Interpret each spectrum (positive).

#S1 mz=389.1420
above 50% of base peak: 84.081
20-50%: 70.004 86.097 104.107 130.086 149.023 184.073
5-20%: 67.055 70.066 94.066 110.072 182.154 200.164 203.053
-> Low-mass fragments fit 104.107 C5H14NO+, 94.066 C6H8N+, 86.097 C5H12N+, 84.081 C5H10N+, 70.066 C4H8N+, 67.055 C5H7+. Often a marker: 104.107 (choline), 84.081 (lysine or pipecolate immonium); isomers are possible. No formula scored well. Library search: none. Observed at 201 s.

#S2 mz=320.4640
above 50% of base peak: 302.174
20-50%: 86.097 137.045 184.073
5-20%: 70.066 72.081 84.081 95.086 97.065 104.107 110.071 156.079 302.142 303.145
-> Low-mass fragments fit 104.107 C5H14NO+, 95.086 C7H11+, 86.097 C5H12N+, 84.081 C5H10N+, 72.081 C4H10N+, 70.066 C4H8N+. No formula scored well. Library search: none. Observed at 201 s.

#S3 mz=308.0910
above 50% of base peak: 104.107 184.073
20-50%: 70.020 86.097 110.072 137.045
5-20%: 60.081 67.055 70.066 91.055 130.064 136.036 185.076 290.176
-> Low-mass fragments fit 104.107 C5H14NO+, 91.055 C7H7+, 86.097 C5H12N+, 70.066 C4H8N+, 67.055 C5H7+, 60.081 C3H10N+. Often a marker: 104.107 (choline); isomers are possible. Formula candidates: C10H18N3O6S+, score 0.14. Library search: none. Observed at 202 s.

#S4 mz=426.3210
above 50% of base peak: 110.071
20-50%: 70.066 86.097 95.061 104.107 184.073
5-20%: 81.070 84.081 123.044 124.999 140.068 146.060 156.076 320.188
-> Low-mass fragments fit 104.107 C5H14NO+, 95.061 C5H7N2+, 86.097 C5H12N+, 84.081 C5H10N+, 81.070 C6H9+, 70.066 C4H8N+. Often a marker: 104.107 (choline), 70.066 (proline immonium); isomers are possible. No formula scored well. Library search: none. Observed at 202 s.

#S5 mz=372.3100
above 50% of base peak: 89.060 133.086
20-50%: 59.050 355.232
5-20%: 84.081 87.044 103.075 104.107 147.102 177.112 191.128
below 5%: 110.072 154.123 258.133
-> Ion formula probably C21H42NO4+. Observed at 202 s.
Fragment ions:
- m/z 59.050 C3H7O+
- m/z 84.081 C5H10N+
- m/z 87.044 C4H7O2+
- m/z 103.075 C5H11O2+
- m/z 104.107 C5H14NO+
- m/z 147.102 C7H15O3+
- m/z 154.123 C9H16NO+
- m/z 191.128 C9H19O4+

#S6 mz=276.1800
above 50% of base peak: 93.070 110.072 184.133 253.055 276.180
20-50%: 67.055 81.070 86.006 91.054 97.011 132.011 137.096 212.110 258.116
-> C13H26NO5+; most likely C13H25NO5 as [M+H]+. No structure assigned. This scan alone may not settle the call. Observed at 203 s.
Fragment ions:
- m/z 67.055 C5H7+
- m/z 81.070 C6H9+
- m/z 91.054 C7H7+
- m/z 93.070 C7H9+
- m/z 137.096 C9H13O+
- m/z 184.133 C10H18NO2+ loss of C3H8O3
- m/z 276.180 precursor

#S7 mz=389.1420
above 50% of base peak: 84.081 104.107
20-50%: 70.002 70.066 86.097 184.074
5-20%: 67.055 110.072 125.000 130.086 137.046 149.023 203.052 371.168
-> Low-mass fragments fit 104.107 C5H14NO+, 86.097 C5H12N+, 84.081 C5H10N+, 70.066 C4H8N+, 67.055 C5H7+. Often a marker: 104.107 (choline), 84.081 (lysine or pipecolate immonium), 70.066 (proline immonium); isomers are possible. No formula scored well. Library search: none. Observed at 203 s.

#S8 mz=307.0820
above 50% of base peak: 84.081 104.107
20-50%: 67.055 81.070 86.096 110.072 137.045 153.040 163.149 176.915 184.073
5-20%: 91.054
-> Ion formula probably C16H11N4O3+. This spectrum alone may not be enough to confirm it. Observed at 203 s.

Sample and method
Source: Papio
MS platform: Q Exactive
Preparation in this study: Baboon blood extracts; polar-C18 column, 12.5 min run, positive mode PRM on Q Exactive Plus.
Material: blood
Method: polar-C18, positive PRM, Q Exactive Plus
Title: Massive UTEP BB Pos PRM 04192019
